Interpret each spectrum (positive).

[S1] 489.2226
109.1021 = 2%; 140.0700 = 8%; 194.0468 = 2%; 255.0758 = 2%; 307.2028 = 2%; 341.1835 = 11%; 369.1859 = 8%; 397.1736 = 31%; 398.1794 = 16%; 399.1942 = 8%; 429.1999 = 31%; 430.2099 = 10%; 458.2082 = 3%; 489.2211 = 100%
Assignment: Mass differences fit C2H4O2 to 429.1999. Low-mass fragments fit 109.1021 C8H13+. Candidate ion formulas, none certain: C25H33N2O8+, score 0.12. Retention 212 s.

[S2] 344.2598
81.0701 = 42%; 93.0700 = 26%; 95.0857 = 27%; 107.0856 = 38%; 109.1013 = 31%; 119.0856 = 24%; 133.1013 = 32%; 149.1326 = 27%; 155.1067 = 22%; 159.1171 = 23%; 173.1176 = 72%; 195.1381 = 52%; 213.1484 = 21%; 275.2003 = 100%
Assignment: Tentative composition C22H34NO2+. This scan alone may not settle the call. (p = 0.69). Retention 212 s.
Annotated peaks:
  275.2003 C18H27O2+ loss of C4H7N
  195.1381 C12H19O2+
  159.1171 C12H15+
  155.1067 C9H15O2+
  149.1326 C11H17+
  133.1013 C10H13+
  119.0856 C9H11+
  109.1013 C8H13+
  107.0856 C8H11+
  95.0857 C7H11+
  93.0700 C7H9+
  81.0701 C6H9+

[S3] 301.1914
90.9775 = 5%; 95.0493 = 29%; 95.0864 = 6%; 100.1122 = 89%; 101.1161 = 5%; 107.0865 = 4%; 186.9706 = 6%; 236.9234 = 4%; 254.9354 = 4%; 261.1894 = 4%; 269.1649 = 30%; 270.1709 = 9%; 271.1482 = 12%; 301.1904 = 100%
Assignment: Likely formula C18H24N2O2 ([M+H]+, ion C18H25N2O2+). (p = 0.83). Retention 212 s.
Annotated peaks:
  301.1904 precursor
  269.1649 C17H21N2O+ loss of CH4O
  107.0865 C8H11+
  100.1122 C6H14N+
  95.0864 C7H11+
  95.0493 C6H7O+

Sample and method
Organism: Zea mays
Acquired on: Q-Exactive
Preparation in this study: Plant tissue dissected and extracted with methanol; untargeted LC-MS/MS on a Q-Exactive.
Treatment: untreated control
Material: corn plant tissue
Extract: methanol
Dataset: Corn-Bacillus Interaction V
